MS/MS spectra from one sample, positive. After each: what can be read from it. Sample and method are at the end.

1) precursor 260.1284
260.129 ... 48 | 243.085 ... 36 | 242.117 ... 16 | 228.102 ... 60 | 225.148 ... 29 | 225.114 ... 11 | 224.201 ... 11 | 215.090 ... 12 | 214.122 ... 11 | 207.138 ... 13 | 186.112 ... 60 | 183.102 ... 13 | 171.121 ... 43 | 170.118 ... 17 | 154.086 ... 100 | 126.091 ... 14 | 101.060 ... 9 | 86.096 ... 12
The ion is C15H18NO3+. It comes off at 304 s.

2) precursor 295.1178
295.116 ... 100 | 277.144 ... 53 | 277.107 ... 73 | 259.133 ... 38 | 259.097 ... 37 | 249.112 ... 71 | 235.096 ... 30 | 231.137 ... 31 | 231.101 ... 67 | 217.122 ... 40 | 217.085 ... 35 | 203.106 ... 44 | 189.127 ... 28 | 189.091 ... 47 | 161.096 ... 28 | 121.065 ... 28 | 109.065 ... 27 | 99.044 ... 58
Precursor loses H2O to 277.107, 2 H2O to 259.097, CH2O2 to 249.112, CH2O2 + H2O to 231.101. Fragments with one fitting formula: 121.065 C8H9O+, 109.065 C7H9O+, 99.044 C5H7O2+. It comes off at 312 s.

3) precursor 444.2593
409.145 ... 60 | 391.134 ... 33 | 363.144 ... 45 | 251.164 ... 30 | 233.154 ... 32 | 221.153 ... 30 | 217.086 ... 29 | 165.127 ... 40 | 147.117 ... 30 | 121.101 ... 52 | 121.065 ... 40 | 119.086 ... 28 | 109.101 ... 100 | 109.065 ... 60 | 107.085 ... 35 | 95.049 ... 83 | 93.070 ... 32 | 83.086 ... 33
Fragments with one fitting formula: 165.127 C11H17O+, 147.117 C11H15+, 121.065 C8H9O+, 119.086 C9H11+, 109.101 C8H13+, 109.065 C7H9O+, 107.085 C8H11+, 95.049 C6H7O+, 93.070 C7H9+, 83.086 C6H11+. It comes off at 313 s.

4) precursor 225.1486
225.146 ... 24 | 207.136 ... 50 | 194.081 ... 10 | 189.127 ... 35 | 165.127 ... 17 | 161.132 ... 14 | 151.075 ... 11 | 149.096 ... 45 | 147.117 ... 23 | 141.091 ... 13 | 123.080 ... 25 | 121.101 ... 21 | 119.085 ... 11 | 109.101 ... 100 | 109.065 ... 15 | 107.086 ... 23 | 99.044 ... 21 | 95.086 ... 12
C13H21O3+; most likely C13H20O3 as [M+H]+. No structure assigned. It comes off at 321 s.
Assigned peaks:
- 225.146 precursor
- 189.127 C13H17O+ (2 H2O lost)
- 165.127 C11H17O+ (C2H4O2 lost)
- 161.132 C12H17+ (CH2O2 + H2O lost)
- 151.075 C9H11O2+ (C4H10O lost)
- 149.096 C10H13O+ (C3H8O2 lost)
- 147.117 C11H15+ (C2H6O3 lost)
- 141.091 C8H13O2+ (C5H8O lost)
- 123.080 C8H11O+
- 119.085 C9H11+
- 109.101 C8H13+
- 109.065 C7H9O+
- 107.086 C8H11+
- 99.044 C5H7O2+
- 95.086 C7H11+

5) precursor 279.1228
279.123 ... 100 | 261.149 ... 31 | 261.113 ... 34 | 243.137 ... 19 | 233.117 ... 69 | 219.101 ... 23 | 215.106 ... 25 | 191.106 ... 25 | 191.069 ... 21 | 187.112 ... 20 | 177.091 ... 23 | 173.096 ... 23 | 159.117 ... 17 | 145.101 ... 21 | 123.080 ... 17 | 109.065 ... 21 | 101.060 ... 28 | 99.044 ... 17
Precursor loses H2O to 261.113, CH2O2 to 233.117, C2H4O2 to 219.101, CH2O2 + H2O to 215.106. Fragments with one fitting formula: 159.117 C12H15+, 145.101 C11H13+, 123.080 C8H11O+, 109.065 C7H9O+, 101.060 C5H9O2+, 99.044 C5H7O2+. It comes off at 324 s.

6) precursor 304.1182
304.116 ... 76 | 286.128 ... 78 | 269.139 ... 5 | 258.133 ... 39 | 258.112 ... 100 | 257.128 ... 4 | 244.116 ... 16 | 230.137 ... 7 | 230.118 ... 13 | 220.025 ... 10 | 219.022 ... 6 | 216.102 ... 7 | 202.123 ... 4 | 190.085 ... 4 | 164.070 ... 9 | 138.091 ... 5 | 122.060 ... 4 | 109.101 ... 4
Precursor loses CH2O2 to 258.112, C2H2O3 to 230.118. It comes off at 357 s.

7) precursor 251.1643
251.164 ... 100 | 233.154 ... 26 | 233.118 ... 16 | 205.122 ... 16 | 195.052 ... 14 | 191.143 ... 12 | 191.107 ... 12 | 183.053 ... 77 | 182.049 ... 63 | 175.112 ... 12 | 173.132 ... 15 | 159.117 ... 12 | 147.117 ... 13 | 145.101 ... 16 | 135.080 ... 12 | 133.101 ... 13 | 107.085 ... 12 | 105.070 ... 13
Ion formula probably C15H23O3+. It comes off at 433 s.
Assigned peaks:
- 251.164 precursor
- 233.154 C15H21O2+ (H2O lost)
- 205.122 C13H17O2+ (C2H6O lost)
- 191.143 C13H19O+ (C2H4O2 lost)
- 191.107 C12H15O2+ (C3H8O lost)
- 175.112 C12H15O+ (C3H8O2 lost)
- 173.132 C13H17+ (C2H6O3 lost)
- 159.117 C12H15+ (C3H8O3 lost)
- 147.117 C11H15+
- 145.101 C11H13+
- 135.080 C9H11O+
- 133.101 C10H13+
- 107.085 C8H11+
- 105.070 C8H9+

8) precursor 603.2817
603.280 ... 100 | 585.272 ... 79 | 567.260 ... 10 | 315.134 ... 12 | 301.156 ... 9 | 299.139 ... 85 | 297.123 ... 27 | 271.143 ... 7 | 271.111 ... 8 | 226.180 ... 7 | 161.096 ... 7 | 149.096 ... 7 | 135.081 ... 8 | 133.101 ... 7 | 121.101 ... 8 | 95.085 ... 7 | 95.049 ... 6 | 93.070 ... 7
C33H39N4O7+; most likely C33H38N4O7 as [M+H]+. No structure assigned. It comes off at 443 s.
Ranked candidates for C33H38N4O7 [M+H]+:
- CCC1=C(C)C(C=c2[nH]c(=Cc3[nH]c(C=C4NC(=O)C(C)=C4CCO)c(C)c3CCC(=O)O)c(CCC(=O)O)c2C)=NC1=O, p=0.15
- CCC1=C(C)C(=CC2=NC(=Cc3[nH]c(C=C4NC(=O)C(C)=C4C(C)O)c(C)c3CCC(=O)O)C(CCC(=O)O)=C2C)NC1=O (in silico), p=0.03
- none of these, p=0.82
Assigned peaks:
- 603.280 precursor
- 585.272 C33H37N4O6+ (H2O lost)
- 567.260 C33H35N4O5+ (2 H2O lost)
- 315.134 C17H19N2O4+
- 301.156 C20H19N3+•
- 299.139 C17H19N2O3+
- 297.123 C17H17N2O3+
- 226.180 C13H24NO2+
- 161.096 C11H13O+
- 149.096 C10H13O+
- 135.081 C9H11O+
- 133.101 C10H13+
- 95.085 C7H11+
- 95.049 C6H7O+
- 93.070 C7H9+

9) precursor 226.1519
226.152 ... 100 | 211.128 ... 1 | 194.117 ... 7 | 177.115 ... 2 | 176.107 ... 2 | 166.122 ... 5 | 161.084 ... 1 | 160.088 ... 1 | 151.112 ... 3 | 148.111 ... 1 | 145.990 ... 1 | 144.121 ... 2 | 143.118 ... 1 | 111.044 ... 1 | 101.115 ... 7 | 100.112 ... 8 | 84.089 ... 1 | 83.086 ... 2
The ion is C13H21O3+. The selected precursor is its M+1 isotope peak. It comes off at 511 s.

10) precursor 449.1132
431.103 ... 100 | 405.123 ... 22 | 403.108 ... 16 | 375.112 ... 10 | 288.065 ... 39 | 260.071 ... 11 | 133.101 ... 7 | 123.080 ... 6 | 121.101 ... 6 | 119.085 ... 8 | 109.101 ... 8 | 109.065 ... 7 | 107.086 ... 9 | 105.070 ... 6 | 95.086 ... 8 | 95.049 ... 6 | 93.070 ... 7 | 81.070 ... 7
C27H17N2O5+; most likely C27H16N2O5 as [M+H]+. No structure assigned. It comes off at 522 s.
Assigned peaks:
- 431.103 C27H15N2O4+ (H2O lost)
- 405.123 C26H17N2O3+ (CO2 lost)
- 403.108 C26H15N2O3+ (CH2O2 lost)
- 375.112 C25H15N2O2+ (C2H2O3 lost)
- 288.065 C18H10NO3+
- 260.071 C17H10NO2+

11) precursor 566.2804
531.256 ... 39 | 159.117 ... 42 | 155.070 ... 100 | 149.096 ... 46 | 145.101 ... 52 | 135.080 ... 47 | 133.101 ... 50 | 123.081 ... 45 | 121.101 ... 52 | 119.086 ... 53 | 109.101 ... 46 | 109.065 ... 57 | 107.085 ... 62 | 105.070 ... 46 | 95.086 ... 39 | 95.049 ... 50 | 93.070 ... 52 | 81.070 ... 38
C25H44NO13+; most likely C25H40O13 as [M+NH4]+. No structure assigned. A better scan would help confirm this. It comes off at 560 s.
Ranked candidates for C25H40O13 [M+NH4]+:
- COC(=O)CC(C)OC(=O)CC(C)OC(=O)CC(C)OC(=O)CC(C)OC(=O)CC(C)OC(=O)CC(C)O (in silico), p=0.13
- none of these, p=0.87
Assigned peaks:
- 159.117 C12H15+
- 155.070 C8H11O3+
- 149.096 C10H13O+
- 145.101 C11H13+
- 135.080 C9H11O+
- 133.101 C10H13+
- 123.081 C8H11O+
- 119.086 C9H11+
- 109.101 C8H13+
- 109.065 C7H9O+
- 107.085 C8H11+
- 105.070 C8H9+
- 95.086 C7H11+
- 95.049 C6H7O+
- 93.070 C7H9+
- 81.070 C6H9+

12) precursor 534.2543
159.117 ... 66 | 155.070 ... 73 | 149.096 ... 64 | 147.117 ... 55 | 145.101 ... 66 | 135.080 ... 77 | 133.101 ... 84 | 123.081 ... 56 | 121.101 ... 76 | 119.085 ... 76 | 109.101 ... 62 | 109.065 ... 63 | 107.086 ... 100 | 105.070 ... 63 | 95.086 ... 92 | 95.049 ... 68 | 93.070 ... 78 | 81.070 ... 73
C24H40NO12+; most likely C24H36O12 as [M+NH4]+. No structure assigned. A better scan would help confirm this. It comes off at 592 s.
Ranked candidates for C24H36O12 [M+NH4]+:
- CC1CC(=O)OC(C)CC(=O)OC(C)CC(=O)OC(C)CC(=O)OC(C)CC(=O)OC(C)CC(=O)O1, p=0.30
- none of these, p=0.70
Assigned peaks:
- 159.117 C12H15+
- 155.070 C8H11O3+
- 149.096 C10H13O+
- 147.117 C11H15+
- 145.101 C11H13+
- 135.080 C9H11O+
- 133.101 C10H13+
- 123.081 C8H11O+
- 119.085 C9H11+
- 109.101 C8H13+
- 109.065 C7H9O+
- 107.086 C8H11+
- 105.070 C8H9+
- 95.086 C7H11+
- 95.049 C6H7O+
- 93.070 C7H9+
- 81.070 C6H9+

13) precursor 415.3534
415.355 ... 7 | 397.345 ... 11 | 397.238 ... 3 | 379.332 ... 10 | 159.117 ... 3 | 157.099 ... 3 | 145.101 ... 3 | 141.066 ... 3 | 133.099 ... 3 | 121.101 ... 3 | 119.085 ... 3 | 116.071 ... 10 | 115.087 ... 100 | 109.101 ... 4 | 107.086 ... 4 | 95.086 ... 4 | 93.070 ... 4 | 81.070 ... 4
C23H47N2O4+; most likely C23H46N2O4 as [M+H]+. No structure assigned. It comes off at 598 s.
Ranked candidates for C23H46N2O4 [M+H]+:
- 3-hydroxyoctadecanoyl ornithine, CCCCCCCCCCCCCCCC(O)CC(=O)NC(CCCN)C(=O)O, p=0.11
- none of these, p=0.89
Assigned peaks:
- 415.355 precursor
- 379.332 C23H43N2O2+ (2 H2O lost)
- 116.071 C5H10NO2+
- 115.087 C5H11N2O+
- 95.086 C7H11+

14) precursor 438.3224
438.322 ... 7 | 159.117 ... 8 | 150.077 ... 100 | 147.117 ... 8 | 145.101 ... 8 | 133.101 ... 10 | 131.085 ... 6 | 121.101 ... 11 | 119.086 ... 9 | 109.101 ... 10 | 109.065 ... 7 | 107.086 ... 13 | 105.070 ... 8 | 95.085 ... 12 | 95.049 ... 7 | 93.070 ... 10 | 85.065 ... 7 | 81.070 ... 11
Fragments with one fitting formula: 159.117 C12H15+, 150.077 C6H8N5+, 147.117 C11H15+, 145.101 C11H13+, 133.101 C10H13+, 131.085 C10H11+, 119.086 C9H11+, 109.101 C8H13+, 109.065 C7H9O+, 107.086 C8H11+, 105.070 C8H9+, 95.085 C7H11+, 95.049 C6H7O+, 93.070 C7H9+, 85.065 C5H9O+, 81.070 C6H9+. Formula candidates: C26H40N5O+ (100% of fragment height). It comes off at 607 s.

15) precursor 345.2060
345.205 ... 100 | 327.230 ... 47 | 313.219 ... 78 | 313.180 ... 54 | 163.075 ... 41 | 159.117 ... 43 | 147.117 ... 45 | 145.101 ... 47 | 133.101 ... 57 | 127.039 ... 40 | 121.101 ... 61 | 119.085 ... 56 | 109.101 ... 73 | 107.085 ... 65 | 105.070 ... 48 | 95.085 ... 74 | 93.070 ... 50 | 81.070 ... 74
The ion is C21H29O4+. It comes off at 629 s.
Assigned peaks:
- 345.205 precursor
- 313.180 C20H25O3+ (CH4O lost)
- 163.075 C10H11O2+
- 159.117 C12H15+
- 147.117 C11H15+
- 145.101 C11H13+
- 133.101 C10H13+
- 127.039 C6H7O3+
- 119.085 C9H11+
- 109.101 C8H13+
- 107.085 C8H11+
- 105.070 C8H9+
- 95.085 C7H11+
- 93.070 C7H9+
- 81.070 C6H9+

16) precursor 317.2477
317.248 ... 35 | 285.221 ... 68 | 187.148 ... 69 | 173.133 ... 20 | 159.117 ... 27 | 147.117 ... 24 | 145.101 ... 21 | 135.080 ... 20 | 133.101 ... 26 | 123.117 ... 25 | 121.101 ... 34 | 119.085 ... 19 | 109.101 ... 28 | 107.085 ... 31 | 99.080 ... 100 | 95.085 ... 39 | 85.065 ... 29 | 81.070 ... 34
C21H33O2+; most likely C21H32O2 as [M+H]+. No structure assigned. It comes off at 661 s.
Ranked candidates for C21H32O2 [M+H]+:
- COCC1=C2CC3(C)CCC(C(C)C)=C3CC(=O)C(C)C2CC1, p=0.10
- none of these, p=0.90
Assigned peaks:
- 317.248 precursor
- 285.221 C20H29O+ (CH4O lost)
- 187.148 C14H19+
- 173.133 C13H17+
- 159.117 C12H15+
- 147.117 C11H15+
- 145.101 C11H13+
- 135.080 C9H11O+
- 133.101 C10H13+
- 123.117 C9H15+
- 119.085 C9H11+
- 109.101 C8H13+
- 107.085 C8H11+
- 99.080 C6H11O+
- 95.085 C7H11+
- 85.065 C5H9O+
- 81.070 C6H9+

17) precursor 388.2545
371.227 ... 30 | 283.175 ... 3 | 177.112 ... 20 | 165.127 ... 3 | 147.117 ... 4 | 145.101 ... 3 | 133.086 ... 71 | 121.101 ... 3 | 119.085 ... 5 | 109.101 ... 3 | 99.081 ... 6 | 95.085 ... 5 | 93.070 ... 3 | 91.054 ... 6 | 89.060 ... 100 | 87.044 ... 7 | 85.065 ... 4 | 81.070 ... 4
Likely Octaethylene glycol, OCCOCCOCCOCCOCCOCCOCCOCCO (C16H34O9, [M+NH4]+). Likely class: Organooxygen compounds. It comes off at 670 s.
Ranked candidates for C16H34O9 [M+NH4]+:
- Octaethylene glycol, OCCOCCOCCOCCOCCOCCOCCOCCO, p=0.88
- none of these, p=0.12
Assigned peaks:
- 371.227 C16H35O9+ (NH3 lost)
- 177.112 C8H17O4+ (piece *CCOCCOCCOCCO)
- 147.117 C11H15+
- 133.086 C6H13O3+ (piece *CCOCCOCCO)
- 119.085 C9H11+
- 99.081 C6H11O+
- 95.085 C7H11+
- 91.054 C7H7+
- 89.060 C4H9O2+ (piece *CCOCCO)
- 87.044 C4H7O2+
- 85.065 C5H9O+
- 81.070 C6H9+

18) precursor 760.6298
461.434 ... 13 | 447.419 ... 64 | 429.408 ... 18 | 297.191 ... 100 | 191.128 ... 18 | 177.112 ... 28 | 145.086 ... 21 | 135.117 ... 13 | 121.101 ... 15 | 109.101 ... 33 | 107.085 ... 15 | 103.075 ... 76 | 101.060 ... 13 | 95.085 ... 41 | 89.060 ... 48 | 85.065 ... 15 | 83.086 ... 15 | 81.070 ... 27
Ion formula probably C43H86NO9+. It comes off at 722 s.
Assigned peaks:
- 297.191 C13H29O7+
- 191.128 C9H19O4+
- 145.086 C7H13O3+
- 135.117 C10H15+
- 109.101 C8H13+
- 107.085 C8H11+
- 103.075 C5H11O2+
- 101.060 C5H9O2+
- 95.085 C7H11+
- 85.065 C5H9O+
- 83.086 C6H11+
- 81.070 C6H9+

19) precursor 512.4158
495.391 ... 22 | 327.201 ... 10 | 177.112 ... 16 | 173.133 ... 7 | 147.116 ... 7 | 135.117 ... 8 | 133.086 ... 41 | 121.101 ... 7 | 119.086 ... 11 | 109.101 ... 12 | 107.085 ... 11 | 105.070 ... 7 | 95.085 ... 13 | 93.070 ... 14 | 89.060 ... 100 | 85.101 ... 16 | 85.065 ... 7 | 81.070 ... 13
C26H58NO8+; most likely C26H54O8 as [M+NH4]+. No structure assigned. Likely class: Organooxygen compounds. It comes off at 724 s.
Ranked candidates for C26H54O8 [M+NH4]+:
- Dodecylheptaglycol, CCCCCCCCCCCCOCCOCCOCCOCCOCCOCCOCCO, p=0.30
- none of these, p=0.70
Assigned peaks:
- 327.201 C14H31O8+
- 177.112 C8H17O4+
- 173.133 C13H17+
- 147.116 C11H15+
- 135.117 C10H15+
- 133.086 C6H13O3+
- 119.086 C9H11+
- 109.101 C8H13+
- 107.085 C8H11+
- 105.070 C8H9+
- 95.085 C7H11+
- 93.070 C7H9+
- 89.060 C4H9O2+
- 85.101 C6H13+
- 85.065 C5H9O+
- 81.070 C6H9+

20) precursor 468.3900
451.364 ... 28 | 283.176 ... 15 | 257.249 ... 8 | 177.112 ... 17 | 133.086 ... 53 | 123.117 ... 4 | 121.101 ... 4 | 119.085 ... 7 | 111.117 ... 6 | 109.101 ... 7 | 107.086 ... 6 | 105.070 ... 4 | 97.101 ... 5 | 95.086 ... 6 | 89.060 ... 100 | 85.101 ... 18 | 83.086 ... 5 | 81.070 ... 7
C24H54NO7+; most likely C24H50O7 as [M+NH4]+. No structure assigned. Likely class: Organooxygen compounds. It comes off at 726 s.
Ranked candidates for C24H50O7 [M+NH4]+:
- Hexaethylene glycol monododecyl ether, CCCCCCCCCCCCOCCOCCOCCOCCOCCOCCO, p=0.20
- CCCCCCCCCCC(C)OCCOCCOCCOCCOCCOCCO (in silico), p=0.05
- none of these, p=0.75
Assigned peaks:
- 451.364 C24H51O7+ (NH3 lost)
- 283.176 C12H27O7+
- 123.117 C9H15+
- 119.085 C9H11+
- 111.117 C8H15+
- 109.101 C8H13+
- 107.086 C8H11+
- 97.101 C7H13+
- 95.086 C7H11+
- 85.101 C6H13+
- 83.086 C6H11+
- 81.070 C6H9+

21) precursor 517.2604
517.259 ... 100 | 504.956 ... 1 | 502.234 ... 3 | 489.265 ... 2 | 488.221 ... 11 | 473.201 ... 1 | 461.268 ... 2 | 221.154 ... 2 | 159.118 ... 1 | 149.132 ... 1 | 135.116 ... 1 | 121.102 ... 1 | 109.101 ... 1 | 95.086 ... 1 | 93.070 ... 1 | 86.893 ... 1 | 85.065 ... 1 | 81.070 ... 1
Precursor loses CO to 489.265. Fragments with one fitting formula: 109.101 C8H13+, 95.086 C7H11+, 93.070 C7H9+, 85.065 C5H9O+, 81.070 C6H9+. It comes off at 735 s.

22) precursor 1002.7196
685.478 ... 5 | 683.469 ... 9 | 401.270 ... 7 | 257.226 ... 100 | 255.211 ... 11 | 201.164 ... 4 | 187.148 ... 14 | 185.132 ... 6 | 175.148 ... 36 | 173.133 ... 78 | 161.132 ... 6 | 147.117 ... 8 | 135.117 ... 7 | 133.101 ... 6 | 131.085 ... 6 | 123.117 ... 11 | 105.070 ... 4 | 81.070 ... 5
Ion formula probably C65H96NO7+. It comes off at 775 s.
Assigned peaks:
- 257.226 C19H29+
- 255.211 C19H27+
- 201.164 C15H21+
- 187.148 C14H19+
- 185.132 C14H17+
- 175.148 C13H19+
- 173.133 C13H17+
- 161.132 C12H17+
- 147.117 C11H15+
- 135.117 C10H15+
- 133.101 C10H13+
- 131.085 C10H11+
- 123.117 C9H15+
- 105.070 C8H9+
- 81.070 C6H9+

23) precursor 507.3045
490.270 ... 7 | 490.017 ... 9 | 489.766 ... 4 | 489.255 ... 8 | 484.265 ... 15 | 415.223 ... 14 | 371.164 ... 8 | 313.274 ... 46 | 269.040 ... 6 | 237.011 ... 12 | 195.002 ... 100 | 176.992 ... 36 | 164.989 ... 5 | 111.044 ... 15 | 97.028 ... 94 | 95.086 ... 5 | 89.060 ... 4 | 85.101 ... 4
Fragments with one fitting formula: 111.044 C6H7O2+, 97.028 C5H5O2+. It comes off at 785 s.

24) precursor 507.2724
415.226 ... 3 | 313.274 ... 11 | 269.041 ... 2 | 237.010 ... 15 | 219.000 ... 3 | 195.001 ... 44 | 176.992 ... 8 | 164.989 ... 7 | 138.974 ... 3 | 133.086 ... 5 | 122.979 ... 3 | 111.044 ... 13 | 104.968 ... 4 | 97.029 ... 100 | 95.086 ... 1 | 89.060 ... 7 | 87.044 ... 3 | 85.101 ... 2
Fragments with one fitting formula: 111.044 C6H7O2+, 97.029 C5H5O2+, 89.060 C4H9O2+. It comes off at 786 s.

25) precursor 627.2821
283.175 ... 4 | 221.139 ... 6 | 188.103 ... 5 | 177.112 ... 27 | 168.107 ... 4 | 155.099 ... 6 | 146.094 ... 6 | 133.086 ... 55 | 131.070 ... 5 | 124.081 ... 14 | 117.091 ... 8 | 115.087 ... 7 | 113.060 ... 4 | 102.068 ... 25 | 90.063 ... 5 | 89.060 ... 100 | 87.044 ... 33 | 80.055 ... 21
Fragments with one fitting formula: 133.086 C6H13O3+, 117.091 C6H13O2+, 115.087 C5H11N2O+, 89.060 C4H9O2+, 87.044 C4H7O2+. It comes off at 786 s.

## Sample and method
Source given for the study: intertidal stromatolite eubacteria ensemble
MS platform: Q Exactive
Setting: stromatolite barrage pool
Method: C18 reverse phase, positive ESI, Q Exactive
Material: pool water (dissolved organic matter)
Site: S10
Extract: methanol (100%)
Data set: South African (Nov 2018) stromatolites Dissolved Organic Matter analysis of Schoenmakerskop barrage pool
